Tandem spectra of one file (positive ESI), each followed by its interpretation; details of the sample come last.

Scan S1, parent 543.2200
119.0813 ... 0.07 C4H11N2O2+
195.0733 ... 0.06
202.1187 ... 0.09
215.1366 ... 0.25 C8H20N2NaO3+
230.1111 ... 0.11 C7H17N3NaO4+
244.1271 ... 0.06 C8H19N3NaO4+
283.1036 ... 1.00
284.1091 ... 0.34
299.0819 ... 0.06
301.1213 ... 0.06
314.1310 ... 0.07
331.1611 ... 0.14
333.0511 ... 0.07
335.0904 ... 0.09
336.0947 ... 0.08 C16H15N3NaO4+
337.1129 ... 0.06
339.1065 ... 0.06
345.0836 ... 0.07
-> The ion is C28H32N4NaO6+. This scan alone may not settle the call. Estimated probability 0.96. Retention 90 s.

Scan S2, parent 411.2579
110.0903 ... 0.15
114.0911 ... 0.16 C6H12NO+
116.0358 ... 0.17 C4H6NO3+
116.0725 ... 0.41 C5H10NO2+
141.1120 ... 0.23
143.1121 ... 0.15
144.0780 ... 0.24 C5H10N3O2+
147.0751 ... 0.50 C5H11N2O3+
150.0552 ... 0.17 C8H8NO2+
163.1069 ... 0.16 C6H15N2O3+
171.1454 ... 0.33
197.1260 ... 0.21 C5H17N4O4+
213.1237 ... 1.00 C10H17N2O3+
225.1277 ... 0.18 C16H17O+
230.1244 ... 0.16
237.1739 ... 0.15 C12H21N4O+
238.0871 ... 0.16
244.1276 ... 0.74 C10H18N3O4+
-> Best ion formula, uncertain: C20H35N4O5+. This scan alone may not settle the call. Estimated probability 0.70. Retention 95 s.
Chance of each structure for C20H34N4O5 [M+H]+: CC(C)C(N)C(=O)NC(C(=O)N1CCCC1C(=O)N1CCCC1C(=O)O)C(C)C (0.48); other (0.52)

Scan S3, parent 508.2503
110.0721 ... 1.00 C5H8N3+
111.0751 ... 0.08
138.0681 ... 0.12
201.1210 ... 0.09
209.1023 ... 0.21
227.1143 ... 0.63
228.1140 ... 0.16 C13H14N3O+
245.0627 ... 0.11
251.0797 ... 0.15
254.1549 ... 0.10 C17H20NO+
283.1038 ... 0.21
391.2041 ... 0.32
392.2115 ... 0.14
419.2017 ... 0.23 C19H27N6O5+ (loss of C3H7NO2)
420.2038 ... 0.08
437.2061 ... 0.09 C20H29N4O7+ (loss of C2H5N3)
490.2354 ... 0.09
508.2543 ... 0.35 C22H34N7O7+ precursor
-> C22H34N7O7+; most likely C22H33N7O7 as [M+H]+. No structure assigned. Likely class: Polypeptides. This scan alone may not settle the call. Estimated probability 0.83. Retention 96 s.
Chance of each structure for C22H33N7O7 [M+H]+: CC(C)CC(NC(=O)CNC(=O)C1CCC(=O)N1)C(=O)NC(Cc1cnc[nH]1)C(=O)NC(C)C(=O)O (in silico) (0.10); CCC(C)C(NC(=O)CNC(=O)C1CCC(=O)N1)C(=O)NC(Cc1cnc[nH]1)C(=O)NC(C)C(=O)O (in silico) (0.06); other (0.84)

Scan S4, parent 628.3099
104.0544 ... 0.16 C4H10NS+
129.1064 ... 0.12
147.1111 ... 0.26
198.1253 ... 0.08 C9H16N3O2+
226.1210 ... 0.09
226.1566 ... 0.29 C11H20N3O2+
227.1611 ... 0.11
238.1190 ... 0.10 C11H16N3O3+
244.1656 ... 0.85 C11H22N3O3+
245.1676 ... 0.26
291.9453 ... 0.08
314.1138 ... 0.30
315.2022 ... 0.15
316.1172 ... 0.10
348.1270 ... 0.09
357.1657 ... 0.12
625.0443 ... 0.11
628.3097 ... 1.00 C27H46N7O8S+ precursor
-> C27H46N7O8S+; most likely C27H45N7O8S as [M+H]+. No structure assigned. Likely class: Polypeptides. This scan alone may not settle the call. Estimated probability 0.89. Retention 97 s.
Chance of each structure for C27H45N7O8S [M+H]+: CSCCC(NC(=O)C(C)NC(=O)C1CCC(=O)N1)C(=O)NC(C)C(=O)N1CCCC1C(=O)NC(CCCCN)C(=O)O (in silico) (0.16); other (0.84)

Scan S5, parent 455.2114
84.0434 ... 0.07
101.0702 ... 0.07 C4H9N2O+
121.9919 ... 0.10
127.0479 ... 0.07
167.0809 ... 0.16 C8H11N2O2+
169.1337 ... 0.12 C9H17N2O+
195.0726 ... 0.12 C4H11N4O5+
211.0585 ... 0.06
213.0869 ... 0.07 C9H13N2O4+
215.1387 ... 1.00 C10H19N2O3+
216.1421 ... 0.27
240.0558 ... 0.09
255.0914 ... 0.07
276.1366 ... 0.07
292.1252 ... 0.07
303.0508 ... 0.08
386.0343 ... 0.07
455.2167 ... 0.07 C20H31N4O8+ precursor
-> C20H31N4O8+; most likely C20H30N4O8 as [M+H]+. No structure assigned. This scan alone may not settle the call. Estimated probability 0.86. Retention 105 s.
Chance of each structure for C20H30N4O8 [M+H]+: CC(C)C(NC(=O)C1CCCN1C(=O)C(CCC(=O)O)NC(=O)C1CCC(=O)N1)C(=O)O (in silico) (0.13); other (0.87)

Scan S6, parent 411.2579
72.0818 ... 0.03
99.0618 ... 0.03
116.0716 ... 0.16 C5H10NO2+
118.0510 ... 0.03
147.0854 ... 0.06
153.1072 ... 0.03
162.0246 ... 0.03
169.1303 ... 0.04
171.0796 ... 0.03
171.1494 ... 0.10 C9H19N2O+
199.1452 ... 0.06 C10H19N2O2+
213.1231 ... 1.00 C10H17N2O3+
214.1271 ... 0.12
215.1277 ... 0.05
281.0760 ... 0.03
311.0521 ... 0.03
331.0800 ... 0.03
358.0671 ... 0.04
-> Best ion formula, uncertain: C20H35N4O5+. Estimated probability 0.65. Retention 115 s.
Chance of each structure for C20H34N4O5 [M+H]+: CC(C)C(N)C(=O)NC(C(=O)N1CCCC1C(=O)N1CCCC1C(=O)O)C(C)C (0.48); other (0.52)

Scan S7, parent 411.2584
98.0663 ... 0.03
116.0709 ... 0.20 C5H10NO2+
116.9929 ... 0.04
130.0473 ... 0.03
138.1243 ... 0.04
169.0450 ... 0.03
171.1482 ... 0.19 C9H19N2O+
171.9896 ... 0.03
183.1179 ... 0.03
199.1384 ... 0.04
213.1224 ... 1.00
214.1243 ... 0.12
244.1257 ... 0.06
257.2613 ... 0.03
281.0750 ... 0.04
289.1128 ... 0.04
299.0936 ... 0.04
359.2446 ... 0.03
-> C20H35N4O5+; most likely C20H34N4O5 as [M+H]+. No structure assigned. This scan alone may not settle the call. Estimated probability 0.75. Retention 116 s.
Chance of each structure for C20H34N4O5 [M+H]+: CC(C)C(N)C(=O)NC(C(=O)N1CCCC1C(=O)N1CCCC1C(=O)O)C(C)C (0.36); other (0.64)

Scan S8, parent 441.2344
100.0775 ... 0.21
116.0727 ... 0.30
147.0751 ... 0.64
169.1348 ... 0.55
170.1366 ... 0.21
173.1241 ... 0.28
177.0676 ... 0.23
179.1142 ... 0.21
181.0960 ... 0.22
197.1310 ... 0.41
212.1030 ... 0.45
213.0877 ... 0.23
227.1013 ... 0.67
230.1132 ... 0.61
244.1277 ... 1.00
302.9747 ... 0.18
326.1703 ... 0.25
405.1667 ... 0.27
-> By mass alone: 147.0751 C5H11N2O3+, 116.0727 C5H10NO2+. Retention 119 s.

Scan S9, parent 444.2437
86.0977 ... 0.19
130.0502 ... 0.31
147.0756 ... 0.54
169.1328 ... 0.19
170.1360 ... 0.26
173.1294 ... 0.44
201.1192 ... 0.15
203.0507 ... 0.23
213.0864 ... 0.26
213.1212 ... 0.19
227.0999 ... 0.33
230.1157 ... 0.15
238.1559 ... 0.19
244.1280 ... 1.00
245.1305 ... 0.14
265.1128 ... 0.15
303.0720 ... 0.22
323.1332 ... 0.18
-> By mass alone: 147.0756 C5H11N2O3+, 86.0977 C5H12N+. Often a marker: 86.0977 (leucine or isoleucine immonium); isomers are possible. Retention 126 s.

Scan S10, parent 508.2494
86.0969 ... 0.08 C5H12N+
110.0722 ... 1.00 C5H8N3+
111.0759 ... 0.08
156.0764 ... 0.07 C6H10N3O2+
166.0627 ... 0.08 C7H8N3O2+
181.1079 ... 0.09
209.1044 ... 0.09
227.1135 ... 0.61
228.1157 ... 0.06
254.1514 ... 0.07 C12H20N3O3+
265.1147 ... 0.07 C8H17N4O6+
391.2069 ... 0.45
392.2080 ... 0.10
419.2013 ... 0.32 C19H27N6O5+ (loss of C3H7NO2)
420.2032 ... 0.05
438.2127 ... 0.07 C18H28N7O6+ (loss of C4H6O)
490.2415 ... 0.07 C22H32N7O6+ (loss of H2O)
508.2518 ... 0.55 C22H34N7O7+ precursor
-> C22H34N7O7+; most likely C22H33N7O7 as [M+H]+. No structure assigned. Estimated probability 0.88. Retention 126 s.
Chance of each structure for C22H33N7O7 [M+H]+: CCC(C)C(NC(=O)CNC(=O)C1CCC(=O)N1)C(=O)NC(Cc1cnc[nH]1)C(=O)NC(C)C(=O)O (in silico) (0.21); other (0.79)

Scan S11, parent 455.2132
84.0851 ... 0.08
85.0496 ... 0.07
94.0692 ... 0.08
110.0709 ... 0.07 C5H8N3+
149.0804 ... 0.07 C6H13O4+
167.0815 ... 0.09 C8H11N2O2+
169.1366 ... 0.10
177.1391 ... 0.07 C11H17N2+
194.9928 ... 0.07
195.0767 ... 0.18 C9H11N2O3+
197.1260 ... 0.09 C5H17N4O4+
209.0891 ... 0.07 C5H13N4O5+
213.0884 ... 0.15 C9H13N2O4+
215.1379 ... 1.00 C10H19N2O3+
216.1420 ... 0.13
231.1328 ... 0.09 C10H19N2O4+
275.0147 ... 0.07
287.1253 ... 0.07 C12H19N2O6+
-> C20H31N4O8+; most likely C20H30N4O8 as [M+H]+. No structure assigned. This scan alone may not settle the call. Estimated probability 0.86. Retention 138 s.
Chance of each structure for C20H30N4O8 [M+H]+: CC(C)C(NC(=O)C1CCCN1C(=O)C(CCC(=O)O)NC(=O)C1CCC(=O)N1)C(=O)O (in silico) (0.13); other (0.87)

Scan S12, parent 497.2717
112.0871 ... 0.19 C5H10N3+
114.0932 ... 0.14 C6H12NO+
127.0873 ... 0.29 C6H11N2O+
133.0606 ... 0.18 C4H9N2O3+
135.0090 ... 0.13
155.0812 ... 0.18 C7H11N2O2+
156.0841 ... 0.13
162.8532 ... 0.12
180.0614 ... 0.12 C4H10N3O5+
183.1506 ... 0.13 C10H19N2O+
203.1094 ... 0.18 C13H15O2+
213.0853 ... 0.18
225.0384 ... 0.12
230.1138 ... 1.00 C9H16N3O4+
242.0265 ... 0.12
258.1391 ... 0.12 C6H20N5O6+
259.1005 ... 0.31
370.1216 ... 0.14
-> Best ion formula, uncertain: C22H37N6O7+. Estimated probability 0.56. Retention 144 s.
Chance of each structure for C22H36N6O7 [M+H]+: CCC(C)C(NC(=O)C1CCCN1C(=O)CN)C(=O)N1CCCC1C(=O)NC(CC(N)=O)C(=O)O (0.36); other (0.64)

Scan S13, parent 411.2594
100.0834 ... 0.04
116.0725 ... 0.21 C5H10NO2+
121.0614 ... 0.03
137.0749 ... 0.04
144.0674 ... 0.06 C6H10NO3+
171.1485 ... 0.13 C9H19N2O+
174.9893 ... 0.03
182.0757 ... 0.05 C4H12N3O5+
184.0957 ... 0.04
190.0062 ... 0.03
203.0269 ... 0.04
213.1226 ... 1.00
214.1261 ... 0.11
224.0434 ... 0.03
234.0950 ... 0.04
243.0451 ... 0.04
269.0735 ... 0.03
284.1653 ... 0.04
-> [M+H]+ of C20H34N4O5; a weak lead is CC(C)C(N)C(=O)NC(C(=O)N1CCCC1C(=O)N1CCCC1C(=O)O)C(C)C or something close to it. This scan alone may not settle the call. Estimated probability 0.61. Retention 149 s.
Chance of each structure for C20H34N4O5 [M+H]+: CC(C)C(N)C(=O)NC(C(=O)N1CCCC1C(=O)N1CCCC1C(=O)O)C(C)C (0.61); other (0.39)

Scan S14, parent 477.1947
138.0536 ... 0.16 C5H9NNaO2+
214.0546 ... 0.06
215.1363 ... 0.06 C8H20N2NaO3+
229.1541 ... 0.11
235.0668 ... 0.21
236.0701 ... 0.06
237.1193 ... 0.54
238.1234 ... 0.06
249.0831 ... 0.14
251.0774 ... 0.18
263.0656 ... 0.32
264.0656 ... 0.12
281.0743 ... 0.21
378.1277 ... 0.69
378.2007 ... 0.09
379.1300 ... 0.21
431.1822 ... 0.06
477.1937 ... 1.00 C20H30N4NaO8+ precursor
-> C20H30N4NaO8+; most likely C20H30N4O8 as [M+Na]+. No structure assigned. Likely class: Polypeptides. This scan alone may not settle the call. Estimated probability 0.90. Retention 157 s.
Chance of each structure for C20H30N4O8 [M+Na]+: CC(C)C(NC(=O)C1CCCN1C(=O)C(CCC(=O)O)NC(=O)C1CCC(=O)N1)C(=O)O (in silico) (0.18); other (0.82)

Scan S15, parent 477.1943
79.0579 ... 0.06
138.0527 ... 0.15
140.0674 ... 0.07
150.0553 ... 0.08 C8H8NO2+
157.0992 ... 0.07
164.1165 ... 0.06 C7H15N3Na+
235.0682 ... 0.25
237.1194 ... 0.73
238.1238 ... 0.13
239.1174 ... 0.06
245.0856 ... 0.07
263.0614 ... 0.29
279.1324 ... 0.06
281.0747 ... 0.22
332.1144 ... 0.06
378.1260 ... 0.92 C15H21N3NaO7+ (loss of C5H9NO)
379.1265 ... 0.18
477.1942 ... 1.00 C20H30N4NaO8+ precursor
-> C20H30N4NaO8+; most likely C20H30N4O8 as [M+Na]+. No structure assigned. Estimated probability 0.89. Retention 158 s.
Chance of each structure for C20H30N4O8 [M+Na]+: CC(C)C(NC(=O)C1CCCN1C(=O)C(CCC(=O)O)NC(=O)C1CCC(=O)N1)C(=O)O (in silico) (0.21); other (0.79)

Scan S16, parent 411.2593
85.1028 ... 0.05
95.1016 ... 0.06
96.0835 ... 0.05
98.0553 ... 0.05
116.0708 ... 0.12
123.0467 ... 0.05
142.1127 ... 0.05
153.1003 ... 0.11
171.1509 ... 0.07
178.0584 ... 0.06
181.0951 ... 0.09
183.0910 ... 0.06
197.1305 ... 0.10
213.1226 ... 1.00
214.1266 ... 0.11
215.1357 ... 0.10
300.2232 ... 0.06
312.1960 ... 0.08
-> By mass alone: 116.0708 C5H10NO2+, 85.1028 C6H13+. Retention 181 s.

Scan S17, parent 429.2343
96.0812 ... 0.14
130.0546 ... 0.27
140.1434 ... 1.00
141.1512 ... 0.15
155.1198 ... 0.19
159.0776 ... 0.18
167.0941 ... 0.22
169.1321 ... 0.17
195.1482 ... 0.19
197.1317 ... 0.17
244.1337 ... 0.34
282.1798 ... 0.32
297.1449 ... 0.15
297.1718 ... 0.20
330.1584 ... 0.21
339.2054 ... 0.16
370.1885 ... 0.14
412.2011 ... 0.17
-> By mass alone: 140.1434 C9H18N+. Retention 193 s.

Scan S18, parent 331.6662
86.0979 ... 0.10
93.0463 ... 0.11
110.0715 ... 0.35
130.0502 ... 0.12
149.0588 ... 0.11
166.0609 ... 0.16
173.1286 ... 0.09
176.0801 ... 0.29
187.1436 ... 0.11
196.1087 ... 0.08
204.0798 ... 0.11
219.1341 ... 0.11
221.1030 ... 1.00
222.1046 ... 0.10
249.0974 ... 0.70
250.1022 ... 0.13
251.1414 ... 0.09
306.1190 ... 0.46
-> By mass alone: 86.0979 C5H12N+. Retention 201 s.

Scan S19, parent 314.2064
84.0479 ... 0.13
91.0556 ... 0.14 C7H7+
95.0861 ... 0.17 C7H11+
105.0323 ... 0.20
110.0713 ... 0.30 C5H8N3+
112.1137 ... 0.22 C7H14N+
123.0997 ... 0.13
129.1019 ... 0.17 C6H13N2O+
130.0478 ... 0.27
141.1362 ... 0.15
149.0596 ... 0.28 C9H9O2+
155.1196 ... 1.00 C8H15N2O+
156.1154 ... 0.19
169.1334 ... 0.24 C9H17N2O+
201.1229 ... 0.54 C9H17N2O3+
244.1662 ... 0.14 C11H22N3O3+ (loss of C4H6O)
292.0780 ... 0.13
304.1628 ... 0.17
-> The ion is C15H28N3O4+. Likely class: Carboxylic acids and derivatives. This scan alone may not settle the call. Estimated probability 0.97. Retention 202 s.

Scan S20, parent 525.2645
86.0978 ... 0.07 C5H12N+
110.0729 ... 0.15
130.0493 ... 0.06 C5H8NO3+
147.0766 ... 0.46 C5H11N2O3+
148.0758 ... 0.05 C9H10NO+
171.1086 ... 0.05
183.1498 ... 0.06 C10H19N2O+
209.0947 ... 0.05
211.1396 ... 0.07 C6H19N4O4+
217.1148 ... 0.13
227.1066 ... 0.16
244.1297 ... 1.00 C10H18N3O4+
245.1309 ... 0.20
254.1494 ... 0.05
314.1686 ... 0.05
379.1905 ... 0.05
394.1595 ... 0.05 C18H24N3O7+
523.2029 ... 0.08
-> C23H37N6O8+; most likely C23H36N6O8 as [M+H]+. No structure assigned. Likely class: Polypeptides. Estimated probability 0.81. Retention 204 s.
Chance of each structure for C23H36N6O8 [M+H]+: CC(C)CC(NC(=O)CNC(=O)C1CCC(=O)N1)C(=O)N1CCCC1C(=O)NC(CCC(N)=O)C(=O)O (in silico) (0.06); CCC(C)C(NC(=O)CNC(=O)C1CCC(=O)N1)C(=O)N1CCCC1C(=O)NC(CCC(N)=O)C(=O)O (in silico) (0.04); other (0.90)

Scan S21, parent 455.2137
112.1118 ... 0.59 C7H14N+
129.1003 ... 0.18
147.0765 ... 0.58 C5H11N2O3+
181.0975 ... 1.00 C9H13N2O2+
183.1136 ... 0.34 C9H15N2O2+
183.1490 ... 0.39 C10H19N2O+
198.1243 ... 0.21 C9H16N3O2+
209.0913 ... 0.23 C10H13N2O3+
211.1464 ... 0.33 C11H19N2O2+
215.1430 ... 0.19 C15H19O+
227.1004 ... 0.21 C5H15N4O6+
229.1171 ... 0.21
229.1484 ... 0.23
244.1276 ... 0.92 C10H18N3O4+
266.1213 ... 0.19 C17H16NO2+
272.1507 ... 0.19 C13H22NO5+
298.1703 ... 0.17
356.1924 ... 0.18
-> Best ion formula, uncertain: C20H31N4O8+. The call may need more than this one scan. Estimated probability 0.52. Retention 209 s.

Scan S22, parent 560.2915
86.0991 ... 0.07
120.0647 ... 0.05
140.0722 ... 0.06 C7H10NO2+
158.0488 ... 0.05
168.0645 ... 0.07
183.1508 ... 0.07 C10H19N2O+
185.0572 ... 0.06 C7H9N2O4+
185.0913 ... 0.08
200.1131 ... 0.05 C7H14N5O2+
203.1026 ... 0.47 C8H15N2O4+
204.1042 ... 0.08
213.0850 ... 0.08 C4H13N4O6+
217.1172 ... 1.00
218.1200 ... 0.18
219.1261 ... 0.06
231.0965 ... 0.70
232.0989 ... 0.06
330.2005 ... 0.09
-> C24H42N5O10+; most likely C24H41N5O10 as [M+H]+. No structure assigned. Likely class: Polypeptides. Estimated probability 0.90. Retention 210 s.
Chance of each structure for C24H41N5O10 [M+H]+: CCC(C)C(NC(=O)C(CCC(=O)O)NC(=O)C(N)C(C)O)C(=O)N1CCCC1C(=O)NC(C(=O)O)C(C)O (in silico) (0.10); CC(C)CC(NC(=O)C(CCC(=O)O)NC(=O)C(N)C(C)O)C(=O)N1CCCC1C(=O)NC(C(=O)O)C(C)O (in silico) (0.05); other (0.85)

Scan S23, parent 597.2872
101.0729 ... 0.08 C4H9N2O+
136.0899 ... 0.09
155.0850 ... 0.08 C12H11+
181.1030 ... 0.08
183.1487 ... 0.08 C10H19N2O+
209.0888 ... 0.09 C5H13N4O5+
217.1168 ... 0.07
223.0687 ... 0.08 C5H11N4O6+
229.1537 ... 1.00 C11H21N2O3+
230.1187 ... 0.08 C14H16NO2+
230.1563 ... 0.14
240.1010 ... 0.09
241.0854 ... 0.15
258.1040 ... 0.08
314.1677 ... 0.14
341.1397 ... 0.08
369.1406 ... 0.10
595.2778 ... 0.08
-> C26H41N6O10+; most likely C26H40N6O10 as [M+H]+. No structure assigned. This scan alone may not settle the call. Estimated probability 0.86. Retention 214 s.

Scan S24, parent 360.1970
101.0723 ... 0.31 C4H9N2O+
102.0555 ... 0.30 C4H8NO2+
116.0689 ... 0.46
120.0808 ... 0.34 C8H10N+
132.1036 ... 0.20 C6H14NO2+
158.1167 ... 0.31 C8H16NO2+
167.0826 ... 0.54 C8H11N2O2+
183.1083 ... 0.31
185.0897 ... 0.21
197.1261 ... 0.30
199.1172 ... 0.20 C11H19OS+
199.1425 ... 0.37
201.1231 ... 0.36 C9H17N2O3+
216.1003 ... 0.22
217.1334 ... 0.61 C13H17N2O+
235.1224 ... 0.23
256.1295 ... 0.22 C11H18N3O4+
263.1401 ... 1.00 C14H19N2O3+ (loss of C2H11NOS)
-> Best ion formula, uncertain: C16H30N3O4S+. The call may need more than this one scan. Estimated probability 0.60. Retention 217 s.

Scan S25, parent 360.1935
98.0593 ... 0.13 C5H8NO+
104.0563 ... 0.16
110.0726 ... 0.29 C5H8N3+
116.0715 ... 0.44 C5H10NO2+
120.0809 ... 0.73 C8H10N+
123.0555 ... 0.12 C6H7N2O+
126.0559 ... 0.18 C6H8NO2+
129.1014 ... 0.14 C6H13N2O+
132.1003 ... 0.23
156.0773 ... 0.12 C6H10N3O2+
167.0808 ... 0.28 C8H11N2O2+
201.1253 ... 0.13 C9H17N2O3+
212.1264 ... 0.14
217.1322 ... 0.44
254.1875 ... 0.12 C13H24N3O2+
263.1367 ... 1.00
264.1427 ... 0.15
360.1903 ... 0.21
-> Best ion formula, uncertain: C16H30N3O4S+. This scan alone may not settle the call. Estimated probability 0.67. Retention 218 s.
Chance of each structure for C16H29N3O4S [M+H]+: Met-Pro-Ile, CCC(C)C(NC(=O)C1CCCN1C(=O)C(N)CCSC)C(=O)O (0.16); Met-Pro-Leu, CSCCC(N)C(=O)N1CCCC1C(=O)NC(CC(C)C)C(=O)O (0.13); other (0.71)

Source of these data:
Source: Staphylococcus aureus
MS platform: maxis
Preparation in this study: Untargeted reversed-phase C18 HRLC-MS/MS on a Bruker maxis instrument.
This injection: medium: RPMI
Study: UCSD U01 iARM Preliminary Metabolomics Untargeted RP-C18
